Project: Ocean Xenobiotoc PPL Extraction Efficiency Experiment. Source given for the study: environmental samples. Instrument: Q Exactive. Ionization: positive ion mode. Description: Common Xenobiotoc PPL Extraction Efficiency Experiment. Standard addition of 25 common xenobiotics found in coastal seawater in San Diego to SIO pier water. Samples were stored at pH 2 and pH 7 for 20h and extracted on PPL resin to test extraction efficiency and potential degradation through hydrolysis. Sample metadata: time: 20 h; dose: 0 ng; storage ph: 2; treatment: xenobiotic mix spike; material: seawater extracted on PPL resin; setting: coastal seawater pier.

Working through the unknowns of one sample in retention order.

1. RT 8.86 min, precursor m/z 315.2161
279.1959; 275 [C17H27O3+] / 261.1851; 280 [C17H25O2+] / 251.2004; 999 [C16H27O2+] / 233.1899; 275 [C16H25O+] / 215.1793; 332 [C16H23+] /
151.1117; 219 [C10H15O+] / 145.1010; 259 [C11H13+] / 135.1168; 276 [C10H15+] / 133.1013; 325 / 123.1169; 279 [C9H15+] /
121.1013; 294 [C9H13+] / 119.0857; 228 [C9H11+] / 113.0599; 515 [C6H9O2+] / 109.1015; 594 [C8H13+] / 107.0859; 266 [C8H11+] /
95.0860; 884 [C7H11+] / 93.0703; 245 [C7H9+] / 81.0704; 742 [C6H9+]
Which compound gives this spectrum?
C17H31O5+; most likely C17H30O5 as [M+H]+. No structure assigned. Confidence 0.89.

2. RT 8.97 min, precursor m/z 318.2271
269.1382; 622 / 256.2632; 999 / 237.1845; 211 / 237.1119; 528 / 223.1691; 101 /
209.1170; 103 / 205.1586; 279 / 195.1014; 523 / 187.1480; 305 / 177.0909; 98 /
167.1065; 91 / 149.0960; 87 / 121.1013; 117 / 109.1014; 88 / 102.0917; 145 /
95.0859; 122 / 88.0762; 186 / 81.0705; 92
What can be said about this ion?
Composition C16H32NO5+; not identified further. A better scan would help confirm this.

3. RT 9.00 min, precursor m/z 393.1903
393.1866; 999 / 361.1647; 399 [C20H25O6+] / 343.1549; 427 [C20H23O5+] / 315.1604; 495 [C19H23O4+] / 301.1446; 450 [C18H21O4+] /
283.1337; 395 [C18H19O3+] / 255.1374; 498 / 213.1276; 371 [C15H17O+] / 171.1168; 431 [C13H15+] / 159.1170; 369 [C12H15+] /
157.1012; 386 [C12H13+] / 145.1011; 413 [C11H13+] / 121.1014; 414 [C9H13+] / 119.0858; 406 [C9H11+] / 109.1015; 377 [C8H13+] /
107.0858; 431 [C8H11+] / 105.0704; 401 [C8H9+] / 95.0860; 458 [C7H11+]
Identity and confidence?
Composition C21H29O7+; not identified further. Confidence 0.91.

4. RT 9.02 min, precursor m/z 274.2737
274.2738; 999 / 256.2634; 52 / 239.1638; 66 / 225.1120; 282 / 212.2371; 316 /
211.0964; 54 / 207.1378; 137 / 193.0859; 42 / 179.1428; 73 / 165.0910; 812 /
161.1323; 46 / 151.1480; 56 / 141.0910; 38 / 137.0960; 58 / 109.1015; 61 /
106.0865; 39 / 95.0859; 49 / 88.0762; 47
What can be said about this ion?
Best ion formula, uncertain: C16H36NO2+.

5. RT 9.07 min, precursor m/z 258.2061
241.1792; 44 / 226.1797; 999 / 223.1689; 111 [C14H23O2+] / 208.1692; 151 [C13H22NO+] / 198.1849; 50 [C12H24NO+] /
181.1583; 122 [C12H21O+] / 180.1743; 290 [C12H22N+] / 173.1322; 101 [C13H17+] / 163.1478; 281 [C12H19+] / 131.0854; 44 [C10H11+] /
121.1012; 100 [C9H13+] / 107.0857; 114 [C8H11+] / 97.1014; 74 [C7H13+] / 97.0651; 45 [C6H9O+] / 95.0858; 119 [C7H11+] /
93.0702; 62 [C7H9+] / 83.0860; 93 [C6H11+] / 81.0703; 140 [C6H9+]
Best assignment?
C14H28NO3+; most likely C14H27NO3 as [M+H]+. No structure assigned. Confidence 0.99.
Structure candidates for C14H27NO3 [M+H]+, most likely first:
COC(=O)CCCCCCCCCCCC(N)=O (in silico): 9%
14-amino-14-oxotetradecanoic acid, NC(=O)CCCCCCCCCCCCC(=O)O (in silico): 3%
other: 88%

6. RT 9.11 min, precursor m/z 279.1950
279.1950; 999 [C17H27O3+ precursor] / 261.1849; 416 [C17H25O2+] / 247.1327; 502 / 219.1377; 649 [C14H19O2+] / 209.1900; 457 [C14H25O+] /
201.1274; 392 [C14H17O+] / 173.1324; 379 [C13H17+] / 159.1169; 470 [C12H15+] / 125.0598; 477 [C7H9O2+] / 121.1014; 500 [C9H13+] /
119.0857; 420 [C9H11+] / 113.0600; 412 [C6H9O2+] / 109.1015; 431 [C8H13+] / 107.0859; 436 [C8H11+] / 97.0653; 517 [C6H9O+] /
95.0859; 780 [C7H11+] / 93.0704; 432 [C7H9+] / 81.0705; 507 [C6H9+]
Annotation?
Best ion formula, uncertain: C17H27O3+. Confidence 0.90.

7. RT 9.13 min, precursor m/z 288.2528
288.2534; 999 [C16H34NO3+ precursor] / 271.1898; 72 / 253.1795; 78 / 239.1639; 111 / 238.1879; 44 /
235.1690; 119 / 225.1120; 49 / 207.1742; 58 [C14H23O+] / 207.1015; 95 / 189.1639; 50 [C14H21+] /
179.1065; 61 / 116.0708; 592 [C5H10NO2+] / 109.1016; 51 [C8H13+] / 106.0866; 96 [C4H12NO2+] / 102.0553; 198 [C4H8NO2+] /
95.0860; 55 [C7H11+] / 88.0762; 46 [C4H10NO+] / 81.0705; 42 [C6H9+]
Which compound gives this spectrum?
C16H34NO3+; most likely C16H33NO3 as [M+H]+. No structure assigned. Confidence 0.77.

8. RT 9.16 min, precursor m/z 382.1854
365.1956; 38 / 347.1848; 48 / 333.1698; 60 / 319.1904; 33 / 315.1591; 45 /
305.1744; 28 / 287.1640; 48 [C18H23O3+] / 259.1685; 24 / 243.1741; 34 / 171.1378; 37 /
141.1274; 67 [C9H17O+] / 115.0755; 80 [C6H11O2+] / 113.0963; 999 [C7H13O+] / 101.0600; 31 / 99.0808; 184 [C6H11O+] /
95.0859; 28 / 87.0446; 85 [C4H7O2+] / 85.0653; 195 [C5H9O+]
Which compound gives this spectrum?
Best ion formula, uncertain: C19H28NO7+. Confidence 0.57.

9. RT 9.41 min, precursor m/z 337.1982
337.2001; 999 [C17H30NaO5+ precursor] / 305.1764; 74 / 302.2185; 180 / 259.1705; 88 [C17H23O2+] / 245.1535; 99 [C16H21O2+] /
231.1378; 74 [C15H19O2+] / 217.1223; 99 [C14H17O2+] / 171.1167; 75 [C13H15+] / 159.1167; 72 [C12H15+] / 157.1011; 69 [C12H13+] /
133.1013; 84 / 121.1015; 81 [C9H13+] / 119.0857; 78 [C9H11+] / 107.0859; 75 [C8H11+] / 105.0701; 71 [C8H9+] /
95.0860; 87 [C7H11+] / 93.0704; 81 [C7H9+] / 81.0705; 69 [C6H9+]
What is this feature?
Composition C17H30NaO5+; not identified further. This ion alone may not settle the call. Confidence 0.97.

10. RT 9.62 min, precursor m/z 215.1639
201.1486; 27 / 183.1379; 61 [C11H19O2+] / 165.1273; 178 [C11H17O+] / 147.1168; 182 [C11H15+] / 137.1325; 740 [C10H17+] /
123.1169; 58 [C9H15+] / 123.0806; 25 / 121.1014; 24 / 119.0857; 27 / 109.1015; 34 /
107.0859; 31 / 105.0702; 55 [C8H9+] / 95.0860; 684 [C7H11+] / 93.0703; 29 / 91.0547; 35 /
85.0653; 44 [C5H9O+] / 81.0704; 999 [C6H9+] / 79.0548; 35
What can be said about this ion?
C12H23O3+; most likely C12H22O3 as [M+H]+. No structure assigned. Confidence 0.92.

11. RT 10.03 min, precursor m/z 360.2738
325.2369; 327 / 293.2105; 999 / 279.2314; 483 / 275.2001; 575 / 265.2158; 345 /
247.2053; 421 [C17H27O+] / 229.1950; 358 [C17H25+] / 165.1272; 135 [C11H17O+] / 149.1323; 129 [C11H17+] / 147.1167; 183 [C11H15+] /
135.1167; 191 [C10H15+] / 133.1012; 176 / 123.1169; 207 [C9H15+] / 121.1013; 250 [C9H13+] / 109.1014; 356 [C8H13+] /
107.0858; 138 [C8H11+] / 95.0859; 445 [C7H11+] / 81.0704; 440 [C6H9+]
Identity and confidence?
C19H38NO5+; most likely C19H34O5 as [M+NH4]+. No structure assigned. Confidence 0.99.

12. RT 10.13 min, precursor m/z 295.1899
277.2158; 635 / 263.1638; 999 / 249.2209; 201 / 235.1689; 381 [C15H23O2+] / 207.1378; 321 [C13H19O2+] /
189.1636; 170 [C14H21+] / 161.1323; 107 [C12H17+] / 147.1167; 156 [C11H15+] / 135.1167; 112 [C10H15+] / 133.1011; 160 /
121.1013; 147 [C9H13+] / 109.1014; 160 [C8H13+] / 107.0858; 143 [C8H11+] / 97.1015; 115 [C7H13+] / 95.0859; 248 [C7H11+] /
93.0703; 132 [C7H9+] / 83.0860; 115 [C6H11+] / 81.0704; 219 [C6H9+]
Annotation?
C17H27O4+; most likely C17H26O4 as [M+H]+. No structure assigned. Confidence 0.88.

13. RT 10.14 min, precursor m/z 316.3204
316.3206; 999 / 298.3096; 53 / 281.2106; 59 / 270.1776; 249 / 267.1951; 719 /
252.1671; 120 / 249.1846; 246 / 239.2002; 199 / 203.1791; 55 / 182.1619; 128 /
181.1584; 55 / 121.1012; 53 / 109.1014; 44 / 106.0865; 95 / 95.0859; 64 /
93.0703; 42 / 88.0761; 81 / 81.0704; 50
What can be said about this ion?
C19H42NO2+; most likely C19H38O2 as [M+NH4]+. No structure assigned. Much of the strong signal is not assigned to this ion.

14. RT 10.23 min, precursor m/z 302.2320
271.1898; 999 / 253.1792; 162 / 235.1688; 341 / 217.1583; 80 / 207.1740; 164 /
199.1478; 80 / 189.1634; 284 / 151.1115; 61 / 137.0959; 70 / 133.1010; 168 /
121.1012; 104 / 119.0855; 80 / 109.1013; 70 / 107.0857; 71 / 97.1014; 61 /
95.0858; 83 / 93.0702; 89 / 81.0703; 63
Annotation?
C16H32NO4+; most likely C16H28O4 as [M+NH4]+. No structure assigned.

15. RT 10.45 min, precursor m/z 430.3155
381.2632; 277 / 363.2522; 476 / 349.2371; 948 / 335.2579; 325 / 331.2263; 361 /
317.2474; 188 [C21H33O2+] / 311.2939; 343 / 303.2314; 999 / 149.1324; 314 [C11H17+] / 147.1167; 199 [C11H15+] /
135.1168; 467 [C10H15+] / 123.1169; 224 [C9H15+] / 121.1013; 386 [C9H13+] / 109.1014; 381 [C8H13+] / 107.0858; 256 [C8H11+] /
95.0859; 508 [C7H11+] / 93.0703; 240 [C7H9+] / 81.0704; 440 [C6H9+]
Which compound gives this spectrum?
C23H44NO6+; most likely C23H40O6 as [M+NH4]+. No structure assigned. Confidence 0.97.

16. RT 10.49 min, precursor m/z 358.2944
323.2577; 225 / 309.2418; 999 / 305.2469; 358 / 291.2310; 518 / 263.2365; 984 /
245.2260; 499 [C18H29+] / 201.1482; 192 [C11H21O3+] / 163.1479; 349 [C12H19+] / 149.1323; 632 [C11H17+] / 135.1167; 422 [C10H15+] /
123.1169; 357 [C9H15+] / 121.1012; 313 [C9H13+] / 109.1014; 895 [C8H13+] / 107.0858; 206 [C8H11+] / 95.0859; 722 [C7H11+] /
93.0702; 191 [C7H9+] / 83.0860; 210 [C6H11+] / 81.0704; 641 [C6H9+]
Identity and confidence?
C20H40NO4+; most likely C20H36O4 as [M+NH4]+. No structure assigned. Confidence 0.98.

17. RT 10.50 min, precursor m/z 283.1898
265.2172; 349 / 265.1812; 373 [C16H25O3+] / 251.2011; 273 / 209.1898; 586 [C14H25O+] / 191.1793; 402 [C14H23+] /
149.1324; 391 [C11H17+] / 135.1168; 586 [C10H15+] / 123.1169; 353 [C9H15+] / 121.1013; 599 [C9H13+] / 114.9615; 412 /
111.0443; 473 [C6H7O2+] / 109.1015; 746 [C8H13+] / 107.0858; 492 [C8H11+] / 97.1016; 452 [C7H13+] / 95.0859; 999 [C7H11+] /
93.0703; 519 [C7H9+] / 83.0860; 489 [C6H11+] / 81.0704; 758 [C6H9+]
What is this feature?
Composition C16H27O4+; not identified further. A better scan would help confirm this. Confidence 0.96.

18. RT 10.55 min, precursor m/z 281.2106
281.2123; 258 [C17H29O3+ precursor] / 263.2003; 999 [C17H27O2+] / 249.1846; 337 [C16H25O2+] / 235.2055; 198 [C16H27O+] / 203.1793; 207 [C15H23+] /
165.0909; 134 [C10H13O2+] / 151.0282; 866 / 150.0266; 789 / 149.0233; 586 / 147.1167; 147 [C11H15+] /
137.0961; 134 [C9H13O+] / 133.1012; 232 / 121.1013; 122 [C9H13+] / 119.0857; 295 [C9H11+] / 109.1015; 202 [C8H13+] /
107.0858; 126 [C8H11+] / 95.0859; 274 [C7H11+] / 81.0704; 244 [C6H9+]
Annotation?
Best ion formula, uncertain: C17H29O3+. Confidence 0.75.

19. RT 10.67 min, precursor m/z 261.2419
243.1743; 21 / 225.1640; 17 / 201.1637; 19 / 187.1483; 15 / 159.1165; 20 /
147.1166; 17 / 145.1012; 26 / 133.1011; 22 / 131.0855; 15 / 121.1015; 28 /
119.0857; 23 / 107.0706; 623 [C4H11O3+] / 105.0703; 17 / 95.0859; 29 / 93.0703; 22 /
89.0602; 999 / 85.1017; 324 [C6H13+] / 81.0705; 19
What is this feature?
[M+H]+ of C15H32O3; probably 2-(2-undecoxyethoxy)ethanol, CCCCCCCCCCCOCCOCCO or a near isomer. Likely class: Organooxygen compounds. Confidence 0.71.
Structure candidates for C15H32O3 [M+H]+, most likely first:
2-(2-undecoxyethoxy)ethanol, CCCCCCCCCCCOCCOCCO: 71%
other: 29%

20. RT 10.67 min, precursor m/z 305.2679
273.1853; 100 / 237.1846; 86 / 151.0965; 318 [C6H15O4+] / 135.1169; 114 [C10H15+] / 133.1011; 75 /
133.0860; 167 / 123.1169; 85 [C9H15+] / 121.1013; 140 [C9H13+] / 119.0857; 77 [C9H11+] / 109.1015; 158 [C8H13+] /
107.0858; 121 [C8H11+] / 97.1016; 81 [C7H13+] / 95.0860; 227 [C7H11+] / 93.0703; 121 [C7H9+] / 89.0602; 999 /
85.1017; 194 [C6H13+] / 83.0861; 82 [C6H11+] / 81.0704; 178 [C6H9+]
What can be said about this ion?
Tentatively 2-[2-(2-undecoxyethoxy)ethoxy]ethanol, CCCCCCCCCCCOCCOCCOCCO or a related isomer (C17H36O4, [M+H]+). A better scan would help confirm this. Confidence 0.54.
Structure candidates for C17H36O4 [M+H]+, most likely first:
2-[2-(2-undecoxyethoxy)ethoxy]ethanol, CCCCCCCCCCCOCCOCCOCCO: 54%
2-[2-[2-(2-methyldecoxy)ethoxy]ethoxy]ethanol, CCCCCCCCC(C)COCCOCCOCCO: 3%
other: 43%

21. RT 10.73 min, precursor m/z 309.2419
309.2441; 440 [C19H33O3+ precursor] / 291.2318; 194 [C19H31O2+] / 281.2476; 167 [C18H33O2+] / 277.2158; 999 / 249.2210; 242 [C17H29O+] /
161.1323; 174 [C12H17+] / 147.1167; 184 [C11H15+] / 135.1168; 159 [C10H15+] / 133.1012; 221 / 123.1169; 171 [C9H15+] /
121.1013; 193 [C9H13+] / 109.1015; 320 [C8H13+] / 107.0858; 183 [C8H11+] / 97.1016; 170 [C7H13+] / 95.0859; 443 [C7H11+] /
93.0703; 167 [C7H9+] / 83.0861; 181 [C6H11+] / 81.0704; 344 [C6H9+]
Identity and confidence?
Composition C19H33O3+; not identified further. Likely class: Fatty Acyls. Confidence 1.00.

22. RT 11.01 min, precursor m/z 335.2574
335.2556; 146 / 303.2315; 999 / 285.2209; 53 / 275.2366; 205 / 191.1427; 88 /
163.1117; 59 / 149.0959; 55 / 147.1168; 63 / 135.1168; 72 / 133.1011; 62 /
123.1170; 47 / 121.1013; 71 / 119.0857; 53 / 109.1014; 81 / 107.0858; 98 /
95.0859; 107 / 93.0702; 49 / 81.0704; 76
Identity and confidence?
Composition C21H35O3+; not identified further.

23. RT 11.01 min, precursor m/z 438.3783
421.3524; 158 [C23H49O6+] / 319.2266; 46 / 239.1486; 463 [C10H23O6+] / 227.2000; 47 / 195.1232; 43 [C8H19O5+] /
177.1121; 104 / 151.0966; 50 [C6H15O4+] / 133.0859; 629 / 129.0911; 274 [C7H13O2+] / 121.1013; 31 /
117.0912; 68 [C6H13O2+] / 109.1015; 46 [C8H13+] / 97.1016; 46 [C7H13+] / 95.0861; 56 [C7H11+] / 89.0602; 999 /
85.1017; 198 [C6H13+] / 83.0861; 46 [C6H11+] / 81.0705; 53 [C6H9+]
What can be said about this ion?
Tentatively 2-[2-[2-[2-(2-tridecoxyethoxy)ethoxy]ethoxy]ethoxy]ethanol, CCCCCCCCCCCCCOCCOCCOCCOCCOCCO or a related isomer (C23H48O6, [M+NH4]+). Likely class: Organooxygen compounds. Confidence 0.52.
Structure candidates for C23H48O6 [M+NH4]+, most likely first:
2-[2-[2-[2-(2-tridecoxyethoxy)ethoxy]ethoxy]ethoxy]ethanol, CCCCCCCCCCCCCOCCOCCOCCOCCOCCO: 44%
other: 56%

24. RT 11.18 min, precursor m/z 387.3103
337.2728; 205 / 320.2663; 658 / 305.2471; 999 / 292.2714; 135 / 277.2521; 199 /
149.1324; 205 [C11H17+] / 135.1168; 285 [C10H15+] / 133.1008; 149 / 123.1168; 141 [C9H15+] / 121.1013; 363 [C9H13+] /
119.0855; 165 [C9H11+] / 109.1015; 277 [C8H13+] / 107.0859; 229 [C8H11+] / 97.1015; 215 [C7H13+] / 95.0859; 398 [C7H11+] /
93.0703; 260 [C7H9+] / 83.0860; 206 [C6H11+] / 81.0704; 308 [C6H9+]
Identity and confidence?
C22H43O5+; most likely C22H42O5 as [M+H]+. No structure assigned. Likely class: Fatty Acyls. Confidence 0.97.

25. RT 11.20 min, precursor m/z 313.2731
299.2571; 307 / 263.2364; 258 / 245.2263; 256 [C18H29+] / 235.2414; 185 / 165.1274; 281 [C11H17O+] /
149.1326; 176 [C11H17+] / 147.1167; 230 [C11H15+] / 137.1325; 532 [C10H17+] / 133.1012; 152 / 123.1169; 319 [C9H15+] /
121.1014; 186 [C9H13+] / 111.1170; 222 [C8H15+] / 109.1014; 648 [C8H13+] / 107.0858; 168 [C8H11+] / 97.1015; 392 [C7H13+] /
95.0859; 859 [C7H11+] / 83.0861; 563 [C6H11+] / 81.0704; 999 [C6H9+]
Annotation?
C19H37O3+; most likely C19H36O3 as [M+H]+. No structure assigned. Confidence 0.83.
